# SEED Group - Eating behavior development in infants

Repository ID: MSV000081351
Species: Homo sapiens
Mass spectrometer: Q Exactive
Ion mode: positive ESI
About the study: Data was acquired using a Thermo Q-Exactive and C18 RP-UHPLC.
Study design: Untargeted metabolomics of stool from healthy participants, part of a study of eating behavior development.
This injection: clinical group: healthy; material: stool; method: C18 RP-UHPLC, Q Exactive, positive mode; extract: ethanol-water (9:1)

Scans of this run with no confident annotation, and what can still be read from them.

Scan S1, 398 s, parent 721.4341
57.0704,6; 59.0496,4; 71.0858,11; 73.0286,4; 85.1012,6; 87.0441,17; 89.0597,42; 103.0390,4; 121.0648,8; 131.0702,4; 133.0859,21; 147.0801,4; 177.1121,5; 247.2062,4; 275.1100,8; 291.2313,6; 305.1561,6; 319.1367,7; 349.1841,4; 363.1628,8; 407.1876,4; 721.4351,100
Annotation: Likely CCCCCCCCCCCC(=O)OCCOCCOCCOCCOCCOCCOCCOCCOCCOCCOCC(=O)O or a close isomer (C34H66O14, [M+Na]+).
Fragment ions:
- 721.4351 = C34H66NaO14+ precursor
- 407.1876 = C16H32NaO10+
- 305.1561 = C12H26NaO7+
- 291.2313 = C19H31O2+
- 275.1100 = C10H20NaO7+
- 247.2062 = C17H27O+
- 177.1121 = C8H17O4+
- 147.0801 = C10H11O+
- 131.0702 = C6H11O3+
- 121.0648 = C8H9O+
- 103.0390 = C4H7O3+
- 89.0597 = C4H9O2+
- 87.0441 = C4H7O2+
- 85.1012 = C6H13+
- 73.0286 = C3H5O2+
- 71.0858 = C5H11+
- 59.0496 = C3H7O+
- 57.0704 = C4H9+
Candidates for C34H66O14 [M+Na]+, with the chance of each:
- CCCCCCCCCCCC(=O)OCCOCCOCCOCCOCCOCCOCCOCCOCCOCCOCC(=O)O: 0.72
- not listed: 0.28

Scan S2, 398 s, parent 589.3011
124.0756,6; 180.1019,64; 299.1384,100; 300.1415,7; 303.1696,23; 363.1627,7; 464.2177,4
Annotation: Tentatively C=CC1=C(C)C(Cc2[nH]c(Cc3[nH]c(C=C4NC(=O)C(C)=C4CC)c(C)c3CCC(=O)O)c(CCC(=O)O)c2C)NC1=O or a related isomer (C33H40N4O6, [M+H]+).
Fragment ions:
- 464.2177 = C26H30N3O5+ loss of C7H11NO
- 303.1696 = C17H23N2O3+
- 299.1384 = C17H19N2O3+
- 180.1019 = C10H14NO2+
- 124.0756 = C7H10NO+

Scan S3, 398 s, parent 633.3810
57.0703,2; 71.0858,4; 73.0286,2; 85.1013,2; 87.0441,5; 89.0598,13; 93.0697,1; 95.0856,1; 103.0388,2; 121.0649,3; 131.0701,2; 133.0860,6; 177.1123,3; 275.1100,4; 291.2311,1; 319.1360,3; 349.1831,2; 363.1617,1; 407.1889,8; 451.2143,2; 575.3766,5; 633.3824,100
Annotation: Tentatively CCCCCCCCCCCC(=O)OCCOCCOCCOCCOCCOCCOCCOCCOCC(=O)O or a related isomer (C30H58O12, [M+Na]+). Another ion of the same compound would help confirm this.
Fragment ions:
- 633.3824 = C30H58NaO12+ precursor
- 451.2143 = C18H36NaO11+ loss of C12H22O
- 363.1617 = C14H28NaO9+
- 349.1831 = C14H30NaO8+
- 319.1360 = C12H24NaO8+
- 275.1100 = C10H20NaO7+
- 177.1123 = C8H17O4+
- 131.0701 = C6H11O3+
- 121.0649 = C8H9O+
- 103.0388 = C4H7O3+
- 95.0856 = C7H11+
- 93.0697 = C7H9+
- 89.0598 = C4H9O2+
- 87.0441 = C4H7O2+
- 85.1013 = C6H13+
- 73.0286 = C3H5O2+
- 71.0858 = C5H11+
- 57.0703 = C4H9+

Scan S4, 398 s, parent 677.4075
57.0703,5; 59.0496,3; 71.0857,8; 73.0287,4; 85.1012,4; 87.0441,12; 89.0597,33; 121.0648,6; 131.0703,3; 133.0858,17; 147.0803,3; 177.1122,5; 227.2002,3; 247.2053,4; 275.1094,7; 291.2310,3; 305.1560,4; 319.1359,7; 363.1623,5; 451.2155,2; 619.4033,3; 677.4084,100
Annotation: Tentatively CCCCCCCCCCCC(=O)OCCOCCOCCOCCOCCOCCOCCOCCOCCOCC(=O)O or a related isomer (C32H62O13, [M+Na]+).
Fragment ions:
- 677.4084 = C32H62NaO13+ precursor
- 363.1623 = C14H28NaO9+
- 319.1359 = C12H24NaO8+
- 305.1560 = C12H26NaO7+
- 275.1094 = C10H20NaO7+
- 247.2053 = C17H27O+
- 227.2002 = C14H27O2+
- 177.1122 = C8H17O4+
- 147.0803 = C10H11O+
- 131.0703 = C6H11O3+
- 121.0648 = C8H9O+
- 89.0597 = C4H9O2+
- 87.0441 = C4H7O2+
- 85.1012 = C6H13+
- 73.0287 = C3H5O2+
- 71.0857 = C5H11+
- 59.0496 = C3H7O+
- 57.0703 = C4H9+
Candidates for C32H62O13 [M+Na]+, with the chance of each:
- CCCCCCCCCCCC(=O)OCCOCCOCCOCCOCCOCCOCCOCCOCCOCC(=O)O: 0.65
- not listed: 0.35

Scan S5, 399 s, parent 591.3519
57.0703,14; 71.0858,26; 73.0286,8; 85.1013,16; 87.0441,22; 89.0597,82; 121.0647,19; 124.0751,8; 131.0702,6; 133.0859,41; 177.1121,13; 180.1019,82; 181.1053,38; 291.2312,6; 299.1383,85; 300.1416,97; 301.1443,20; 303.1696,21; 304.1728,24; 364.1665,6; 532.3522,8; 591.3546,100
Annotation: Best ion formula, uncertain: C28H54NaO11+. What was isolated is the M+2 isotope of that ion.

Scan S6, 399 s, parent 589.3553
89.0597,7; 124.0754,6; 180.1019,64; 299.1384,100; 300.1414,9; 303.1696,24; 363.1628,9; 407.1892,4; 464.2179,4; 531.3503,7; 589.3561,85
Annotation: Best ion formula, uncertain: C28H54NaO11+.

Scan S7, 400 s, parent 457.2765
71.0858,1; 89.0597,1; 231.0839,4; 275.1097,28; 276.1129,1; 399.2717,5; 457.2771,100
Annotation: Likely CCCCCCCCCCCC(=O)OCCOCCOCCOCCOCC(=O)O or a close isomer (C22H42O8, [M+Na]+).
Fragment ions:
- 457.2771 = C22H42NaO8+ precursor
- 275.1097 = C10H20NaO7+ loss of C12H22O
- 231.0839 = C8H16NaO6+
- 89.0597 = C4H9O2+
- 71.0858 = C5H11+
Candidates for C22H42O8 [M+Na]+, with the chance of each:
- CCCCCCCCCCCC(=O)OCCOCCOCCOCCOCC(=O)O: 0.71
- not listed: 0.29

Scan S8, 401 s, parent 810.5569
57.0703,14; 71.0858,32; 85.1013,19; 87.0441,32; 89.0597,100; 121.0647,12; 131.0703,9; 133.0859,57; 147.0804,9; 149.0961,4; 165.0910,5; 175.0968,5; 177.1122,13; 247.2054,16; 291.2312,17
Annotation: Tentatively CCCCCCCCCc1ccc(OCCOCCOCCOCCOCCOCCOCCOCCOCCOCCOCCOCCOCCO)cc1 or a related isomer (C41H76O14, [M+NH4]+).
Fragment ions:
- 291.2312 = C19H31O2+
- 247.2054 = C17H27O+
- 177.1122 = C8H17O4+
- 175.0968 = C8H15O4+
- 165.0910 = C10H13O2+
- 149.0961 = C10H13O+
- 147.0804 = C10H11O+
- 131.0703 = C6H11O3+
- 121.0647 = C8H9O+
- 89.0597 = C4H9O2+
- 87.0441 = C4H7O2+
- 85.1013 = C6H13+
- 71.0858 = C5H11+
- 57.0703 = C4H9+
Candidates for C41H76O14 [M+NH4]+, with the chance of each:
- CCCCCCCCCc1ccc(OCCOCCOCCOCCOCCOCCOCCOCCOCCOCCOCCOCCOCCO)cc1: 0.23
- CCCCCCC(C)(C)c1ccc(OCCOCCOCCOCCOCCOCCOCCOCCOCCOCCOCCOCCOCCO)cc1: 0.05
- CCC(C)CCC(CC)c1ccc(OCCOCCOCCOCCOCCOCCOCCOCCOCCOCCOCCOCCOCCO)cc1: 0.05
- CCCCCC(C)(CC)c1ccc(OCCOCCOCCOCCOCCOCCOCCOCCOCCOCCOCCOCCOCCO)cc1: 0.03
- not listed: 0.64

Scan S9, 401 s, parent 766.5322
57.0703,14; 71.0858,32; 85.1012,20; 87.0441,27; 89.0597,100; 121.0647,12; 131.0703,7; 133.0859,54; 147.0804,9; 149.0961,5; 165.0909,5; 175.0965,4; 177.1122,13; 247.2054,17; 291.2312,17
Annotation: Tentatively CCCCCCCCCc1ccc(OCCOCCOCCOCCOCCOCCOCCOCCOCCOCCOCCOCCO)cc1 or a related isomer (C39H72O13, [M+NH4]+).
Fragment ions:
- 291.2312 = C19H31O2+
- 247.2054 = C17H27O+
- 177.1122 = C8H17O4+
- 175.0965 = C8H15O4+
- 165.0909 = C10H13O2+
- 149.0961 = C10H13O+
- 147.0804 = C10H11O+
- 131.0703 = C6H11O3+
- 121.0647 = C8H9O+
- 89.0597 = C4H9O2+
- 87.0441 = C4H7O2+
- 85.1012 = C6H13+
- 71.0858 = C5H11+
- 57.0703 = C4H9+
Candidates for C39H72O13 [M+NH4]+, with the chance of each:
- CCCCCCCCCc1ccc(OCCOCCOCCOCCOCCOCCOCCOCCOCCOCCOCCOCCO)cc1: 0.33
- CCCCCCC(C)(C)c1ccc(OCCOCCOCCOCCOCCOCCOCCOCCOCCOCCOCCOCCO)cc1: 0.04
- not listed: 0.63

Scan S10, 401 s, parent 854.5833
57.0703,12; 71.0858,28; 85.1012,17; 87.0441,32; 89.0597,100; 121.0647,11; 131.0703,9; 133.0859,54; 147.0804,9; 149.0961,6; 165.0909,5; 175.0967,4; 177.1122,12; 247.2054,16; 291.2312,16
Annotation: Tentatively CCCCCCCCCc1ccc(OCCOCCOCCOCCOCCOCCOCCOCCOCCOCCOCCOCCOCCOCCO)cc1 or a related isomer (C43H80O15, [M+NH4]+). Likely class: Phenol ethers.
Fragment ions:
- 291.2312 = C19H31O2+
- 247.2054 = C17H27O+
- 177.1122 = C8H17O4+
- 175.0967 = C8H15O4+
- 165.0909 = C10H13O2+
- 149.0961 = C10H13O+
- 147.0804 = C10H11O+
- 131.0703 = C6H11O3+
- 121.0647 = C8H9O+
- 89.0597 = C4H9O2+
- 87.0441 = C4H7O2+
- 85.1012 = C6H13+
- 71.0858 = C5H11+
- 57.0703 = C4H9+
Candidates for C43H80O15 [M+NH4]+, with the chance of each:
- CCCCCCCCCc1ccc(OCCOCCOCCOCCOCCOCCOCCOCCOCCOCCOCCOCCOCCOCCO)cc1: 0.33
- CCC(C)CCC(CC)c1ccc(OCCOCCOCCOCCOCCOCCOCCOCCOCCOCCOCCOCCOCCOCCO)cc1: 0.06
- CCCCCCC(C)(C)c1ccc(OCCOCCOCCOCCOCCOCCOCCOCCOCCOCCOCCOCCOCCOCCO)cc1: 0.04
- not listed: 0.57

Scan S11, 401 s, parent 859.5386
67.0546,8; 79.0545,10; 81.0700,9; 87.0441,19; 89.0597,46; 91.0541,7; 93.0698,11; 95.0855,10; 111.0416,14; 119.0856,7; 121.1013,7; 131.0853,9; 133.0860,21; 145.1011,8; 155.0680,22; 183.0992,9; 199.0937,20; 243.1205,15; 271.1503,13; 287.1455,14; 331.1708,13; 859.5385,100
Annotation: C43H80NaO15+; most likely C43H80O15 as [M+Na]+. No structure assigned.
Fragment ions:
- 859.5385 = C43H80NaO15+ precursor
- 287.1455 = C12H24NaO6+
- 271.1503 = C12H24NaO5+
- 243.1205 = C10H20NaO5+
- 199.0937 = C8H16NaO4+
- 183.0992 = C8H16NaO3+
- 155.0680 = C6H12NaO3+
- 145.1011 = C11H13+
- 131.0853 = C10H11+
- 121.1013 = C9H13+
- 119.0856 = C9H11+
- 111.0416 = C4H8NaO2+
- 95.0855 = C7H11+
- 93.0698 = C7H9+
- 91.0541 = C7H7+
- 89.0597 = C4H9O2+
- 87.0441 = C4H7O2+
- 81.0700 = C6H9+
- 79.0545 = C6H7+
- 67.0546 = C5H7+
Candidates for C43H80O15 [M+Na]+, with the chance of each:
- CCCCCCCCCc1ccc(OCCOCCOCCOCCOCCOCCOCCOCCOCCOCCOCCOCCOCCOCCO)cc1: 0.23
- not listed: 0.77

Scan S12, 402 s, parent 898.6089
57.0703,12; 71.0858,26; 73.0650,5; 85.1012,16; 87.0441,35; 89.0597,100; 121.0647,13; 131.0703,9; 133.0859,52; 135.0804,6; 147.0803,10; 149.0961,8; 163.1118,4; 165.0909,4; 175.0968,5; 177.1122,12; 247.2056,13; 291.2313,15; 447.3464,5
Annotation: Tentatively CCCCCCCCCc1ccc(OCCOCCOCCOCCOCCOCCOCCOCCOCCOCCOCCOCCOCCOCCOCCO)cc1 or a related isomer (C45H84O16, [M+NH4]+).
Fragment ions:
- 447.3464 = C28H47O4+
- 291.2313 = C19H31O2+
- 247.2056 = C17H27O+
- 177.1122 = C8H17O4+
- 175.0968 = C8H15O4+
- 165.0909 = C10H13O2+
- 163.1118 = C11H15O+
- 149.0961 = C10H13O+
- 147.0803 = C10H11O+
- 135.0804 = C9H11O+
- 131.0703 = C6H11O3+
- 121.0647 = C8H9O+
- 89.0597 = C4H9O2+
- 87.0441 = C4H7O2+
- 85.1012 = C6H13+
- 73.0650 = C4H9O+
- 71.0858 = C5H11+
- 57.0703 = C4H9+
Candidates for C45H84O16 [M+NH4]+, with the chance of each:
- CCCCCCCCCc1ccc(OCCOCCOCCOCCOCCOCCOCCOCCOCCOCCOCCOCCOCCOCCOCCO)cc1: 0.39
- CCC(C)CCC(CC)c1ccc(OCCOCCOCCOCCOCCOCCOCCOCCOCCOCCOCCOCCOCCOCCOCCO)cc1: 0.04
- not listed: 0.57

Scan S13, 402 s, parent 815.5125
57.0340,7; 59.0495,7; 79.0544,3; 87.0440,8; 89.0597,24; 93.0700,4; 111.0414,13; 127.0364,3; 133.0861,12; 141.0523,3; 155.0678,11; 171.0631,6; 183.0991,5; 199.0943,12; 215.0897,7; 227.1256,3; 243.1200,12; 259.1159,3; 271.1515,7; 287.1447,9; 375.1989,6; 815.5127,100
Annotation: Tentatively CCCCCCCCCc1ccc(OCCOCCOCCOCCOCCOCCOCCOCCOCCOCCOCCOCCOCCO)cc1 or a related isomer (C41H76O14, [M+Na]+).
Fragment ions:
- 815.5127 = C41H76NaO14+ precursor
- 271.1515 = C12H24NaO5+
- 259.1159 = C10H20NaO6+
- 243.1200 = C10H20NaO5+
- 227.1256 = C10H20NaO4+
- 215.0897 = C8H16NaO5+
- 199.0943 = C8H16NaO4+
- 183.0991 = C8H16NaO3+
- 171.0631 = C6H12NaO4+
- 155.0678 = C6H12NaO3+
- 141.0523 = C5H10NaO3+
- 127.0364 = C4H8NaO3+
- 111.0414 = C4H8NaO2+
- 93.0700 = C7H9+
- 89.0597 = C4H9O2+
- 87.0440 = C4H7O2+
- 79.0544 = C6H7+
- 59.0495 = C3H7O+
- 57.0340 = C3H5O+
Candidates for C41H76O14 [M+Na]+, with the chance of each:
- CCCCCCCCCc1ccc(OCCOCCOCCOCCOCCOCCOCCOCCOCCOCCOCCOCCOCCO)cc1: 0.32
- CCCCCCC(C)(C)c1ccc(OCCOCCOCCOCCOCCOCCOCCOCCOCCOCCOCCOCCOCCO)cc1: 0.10
- not listed: 0.58

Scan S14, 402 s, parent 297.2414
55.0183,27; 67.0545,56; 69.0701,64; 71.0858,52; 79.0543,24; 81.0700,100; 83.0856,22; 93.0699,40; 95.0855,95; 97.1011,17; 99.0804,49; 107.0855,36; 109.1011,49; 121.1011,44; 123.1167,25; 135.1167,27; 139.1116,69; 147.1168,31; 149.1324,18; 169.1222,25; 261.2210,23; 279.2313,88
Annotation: Likely the lipid FA 18:2;O (C18H32O3, [M+H]+).
Fragment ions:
- 279.2313 = C18H31O2+ loss of H2O
- 261.2210 = C18H29O+ loss of 2 H2O
- 169.1222 = C10H17O2+ loss of C8H16O
- 149.1324 = C11H17+ loss of C7H16O3
- 147.1168 = C11H15+ loss of C7H18O3
- 139.1116 = C9H15O+ loss of C9H18O2
- 135.1167 = C10H15+ loss of C8H18O3
- 123.1167 = C9H15+ loss of C9H18O3
- 121.1011 = C9H13+ loss of C9H20O3
- 109.1011 = C8H13+ loss of C10H20O3
- 107.0855 = C8H11+ loss of C10H22O3
- 99.0804 = C6H11O+ loss of C12H22O2
- 97.1011 = C7H13+
- 95.0855 = C7H11+
- 93.0699 = C7H9+
- 83.0856 = C6H11+
- 81.0700 = C6H9+
- 79.0543 = C6H7+
- 71.0858 = C5H11+
- 69.0701 = C5H9+
- 67.0545 = C5H7+
- 55.0183 = C3H3O+

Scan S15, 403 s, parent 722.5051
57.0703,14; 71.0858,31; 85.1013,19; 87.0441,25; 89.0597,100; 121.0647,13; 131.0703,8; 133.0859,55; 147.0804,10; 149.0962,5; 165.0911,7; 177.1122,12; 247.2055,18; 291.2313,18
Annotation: Tentatively CCCCCCCCCc1ccc(OCCOCCOCCOCCOCCOCCOCCOCCOCCOCCOCCO)cc1 or a related isomer (C37H68O12, [M+NH4]+).
Fragment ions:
- 291.2313 = C19H31O2+
- 247.2055 = C17H27O+
- 177.1122 = C8H17O4+
- 165.0911 = C10H13O2+
- 149.0962 = C10H13O+
- 147.0804 = C10H11O+
- 131.0703 = C6H11O3+
- 121.0647 = C8H9O+
- 89.0597 = C4H9O2+
- 87.0441 = C4H7O2+
- 85.1013 = C6H13+
- 71.0858 = C5H11+
- 57.0703 = C4H9+
Candidates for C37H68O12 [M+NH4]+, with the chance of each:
- CCCCCCCCCc1ccc(OCCOCCOCCOCCOCCOCCOCCOCCOCCOCCOCCO)cc1: 0.37
- CCCCCCC(C)(C)c1ccc(OCCOCCOCCOCCOCCOCCOCCOCCOCCOCCOCCO)cc1: 0.11
- CCC(C)CCC(CC)c1ccc(OCCOCCOCCOCCOCCOCCOCCOCCOCCOCCOCCO)cc1: 0.06
- not listed: 0.46

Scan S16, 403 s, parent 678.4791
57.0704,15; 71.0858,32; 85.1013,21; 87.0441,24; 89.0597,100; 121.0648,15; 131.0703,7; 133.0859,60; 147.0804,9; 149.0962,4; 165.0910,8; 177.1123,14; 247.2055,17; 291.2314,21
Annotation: Tentatively CCCCCCCCCc1ccc(OCCOCCOCCOCCOCCOCCOCCOCCOCCOCCO)cc1 or a related isomer (C35H64O11, [M+NH4]+).
Fragment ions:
- 291.2314 = C19H31O2+
- 247.2055 = C17H27O+
- 177.1123 = C8H17O4+
- 165.0910 = C10H13O2+
- 149.0962 = C10H13O+
- 147.0804 = C10H11O+
- 131.0703 = C6H11O3+
- 121.0648 = C8H9O+
- 89.0597 = C4H9O2+
- 87.0441 = C4H7O2+
- 85.1013 = C6H13+
- 71.0858 = C5H11+
- 57.0704 = C4H9+
Candidates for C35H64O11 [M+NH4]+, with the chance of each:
- CCCCCCCCCc1ccc(OCCOCCOCCOCCOCCOCCOCCOCCOCCOCCO)cc1: 0.18
- CCCCCCC(C)(C)c1ccc(OCCOCCOCCOCCOCCOCCOCCOCCOCCOCCO)cc1: 0.14
- CC(C)CC(C)CC(C)c1ccc(OCCOCCOCCOCCOCCOCCOCCOCCOCCOCCO)cc1: 0.06
- not listed: 0.62

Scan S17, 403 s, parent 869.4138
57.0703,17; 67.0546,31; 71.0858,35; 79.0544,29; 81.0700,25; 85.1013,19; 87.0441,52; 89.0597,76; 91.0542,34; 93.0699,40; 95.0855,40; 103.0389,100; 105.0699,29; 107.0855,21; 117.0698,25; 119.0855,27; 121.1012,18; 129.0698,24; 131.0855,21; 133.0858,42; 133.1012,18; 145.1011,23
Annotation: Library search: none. Formula: undetermined. Low-mass fragments fit 145.1011 C11H13+, 131.0855 C10H11+, 129.0698 C10H9+, 121.1012 C9H13+, 119.0855 C9H11+, 117.0698 C9H9+, 107.0855 C8H11+, 105.0699 C8H9+, 103.0389 C4H7O3+, 95.0855 C7H11+, 93.0699 C7H9+, 91.0542 C7H7+, 89.0597 C4H9O2+, 87.0441 C4H7O2+, 85.1013 C6H13+, 81.0700 C6H9+, 79.0544 C6H7+, 71.0858 C5H11+, 67.0546 C5H7+, 57.0703 C4H9+. Commonly read as 91.0542 (benzyl or tropylium), 89.0597 (polyethylene glycol unit), though other structures fit.

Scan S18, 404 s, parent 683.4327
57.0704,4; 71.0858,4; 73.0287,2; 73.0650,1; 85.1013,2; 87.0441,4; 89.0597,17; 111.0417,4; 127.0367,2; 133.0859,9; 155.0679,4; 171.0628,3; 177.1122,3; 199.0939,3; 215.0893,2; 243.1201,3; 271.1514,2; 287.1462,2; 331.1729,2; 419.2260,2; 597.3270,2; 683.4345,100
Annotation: C35H64NaO11+; most likely C35H64O11 as [M+Na]+. No structure assigned.
Fragment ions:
- 683.4345 = C35H64NaO11+ precursor
- 597.3270 = C29H50NaO11+ loss of C6H14
- 331.1729 = C14H28NaO7+
- 287.1462 = C12H24NaO6+
- 271.1514 = C12H24NaO5+
- 243.1201 = C10H20NaO5+
- 215.0893 = C8H16NaO5+
- 199.0939 = C8H16NaO4+
- 177.1122 = C8H17O4+
- 171.0628 = C6H12NaO4+
- 155.0679 = C6H12NaO3+
- 127.0367 = C4H8NaO3+
- 111.0417 = C4H8NaO2+
- 89.0597 = C4H9O2+
- 87.0441 = C4H7O2+
- 85.1013 = C6H13+
- 73.0650 = C4H9O+
- 73.0287 = C3H5O2+
- 71.0858 = C5H11+
- 57.0704 = C4H9+
Candidates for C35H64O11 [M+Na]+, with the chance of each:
- CCCCCCC(C)(C)c1ccc(OCCOCCOCCOCCOCCOCCOCCOCCOCCOCCO)cc1: 0.13
- CCCCCCCCCc1ccc(OCCOCCOCCOCCOCCOCCOCCOCCOCCOCCO)cc1: 0.08
- not listed: 0.79

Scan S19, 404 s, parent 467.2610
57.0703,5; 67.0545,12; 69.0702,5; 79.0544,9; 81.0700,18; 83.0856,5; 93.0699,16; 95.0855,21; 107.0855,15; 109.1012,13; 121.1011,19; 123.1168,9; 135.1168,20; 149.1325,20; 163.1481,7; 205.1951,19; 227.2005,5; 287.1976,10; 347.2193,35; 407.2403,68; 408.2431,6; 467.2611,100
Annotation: C23H40NaO8+; most likely C23H40O8 as [M+Na]+. No structure assigned.
Fragment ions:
- 467.2611 = C23H40NaO8+ precursor
- 407.2403 = C21H36NaO6+ loss of C2H4O2
- 347.2193 = C19H32NaO4+ loss of C4H8O4
- 287.1976 = C17H28NaO2+ loss of C6H12O6
- 227.2005 = C14H27O2+
- 205.1951 = C15H25+
- 163.1481 = C12H19+
- 149.1325 = C11H17+
- 135.1168 = C10H15+
- 123.1168 = C9H15+
- 121.1011 = C9H13+
- 109.1012 = C8H13+
- 107.0855 = C8H11+
- 95.0855 = C7H11+
- 93.0699 = C7H9+
- 83.0856 = C6H11+
- 81.0700 = C6H9+
- 79.0544 = C6H7+
- 69.0702 = C5H9+
- 67.0545 = C5H7+
- 57.0703 = C4H9+

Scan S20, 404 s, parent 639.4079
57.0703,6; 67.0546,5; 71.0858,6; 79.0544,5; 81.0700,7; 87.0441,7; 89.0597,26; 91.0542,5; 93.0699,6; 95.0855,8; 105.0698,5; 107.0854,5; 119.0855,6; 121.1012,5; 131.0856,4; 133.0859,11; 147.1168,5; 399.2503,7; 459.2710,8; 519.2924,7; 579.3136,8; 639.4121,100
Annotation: Best ion formula, uncertain: C35H59O10+. A better scan would help confirm this.
Fragment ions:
- 639.4121 = C35H59O10+ precursor
- 147.1168 = C11H15+
- 131.0856 = C10H11+
- 121.1012 = C9H13+
- 119.0855 = C9H11+
- 107.0854 = C8H11+
- 105.0698 = C8H9+
- 95.0855 = C7H11+
- 93.0699 = C7H9+
- 91.0542 = C7H7+
- 87.0441 = C4H7O2+
- 81.0700 = C6H9+
- 79.0544 = C6H7+
- 71.0858 = C5H11+
- 67.0546 = C5H7+
- 57.0703 = C4H9+

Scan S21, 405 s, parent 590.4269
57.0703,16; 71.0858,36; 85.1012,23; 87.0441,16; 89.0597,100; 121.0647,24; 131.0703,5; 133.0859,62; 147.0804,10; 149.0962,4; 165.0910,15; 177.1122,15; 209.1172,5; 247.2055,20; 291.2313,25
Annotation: Tentatively CCCCCCCCCc1ccc(OCCOCCOCCOCCOCCOCCOCCOCCO)cc1 or a related isomer (C31H56O9, [M+NH4]+).
Fragment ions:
- 291.2313 = C19H31O2+
- 247.2055 = C17H27O+
- 209.1172 = C12H17O3+
- 165.0910 = C10H13O2+
- 149.0962 = C10H13O+
- 147.0804 = C10H11O+
- 131.0703 = C6H11O3+
- 121.0647 = C8H9O+
- 87.0441 = C4H7O2+
- 85.1012 = C6H13+
- 71.0858 = C5H11+
- 57.0703 = C4H9+
Candidates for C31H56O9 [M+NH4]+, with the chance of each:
- CCCCCCCCCc1ccc(OCCOCCOCCOCCOCCOCCOCCOCCO)cc1: 0.30
- CCCCCCC(C)(C)c1ccc(OCCOCCOCCOCCOCCOCCOCCOCCO)cc1: 0.20
- not listed: 0.50

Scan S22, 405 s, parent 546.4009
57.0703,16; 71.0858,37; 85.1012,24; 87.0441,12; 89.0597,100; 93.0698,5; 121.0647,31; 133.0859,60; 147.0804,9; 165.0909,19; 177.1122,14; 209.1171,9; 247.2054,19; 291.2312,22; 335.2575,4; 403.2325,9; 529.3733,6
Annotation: Tentatively CCCCCCCCCc1ccc(OCCOCCOCCOCCOCCOCCOCCO)cc1 or a related isomer (C29H52O8, [M+NH4]+).
Fragment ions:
- 529.3733 = C29H53O8+ loss of NH3
- 403.2325 = C20H35O8+ loss of C9H21N
- 291.2312 = C19H31O2+
- 247.2054 = C17H27O+
- 209.1171 = C12H17O3+
- 165.0909 = C10H13O2+
- 147.0804 = C10H11O+
- 121.0647 = C8H9O+
- 93.0698 = C7H9+
- 87.0441 = C4H7O2+
- 85.1012 = C6H13+
- 71.0858 = C5H11+
- 57.0703 = C4H9+
Candidates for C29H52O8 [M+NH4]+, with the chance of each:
- CCCCCCCCCc1ccc(OCCOCCOCCOCCOCCOCCOCCO)cc1: 0.22
- CCCCCCC(C)(C)c1ccc(OCCOCCOCCOCCOCCOCCOCCO)cc1: 0.18
- not listed: 0.60
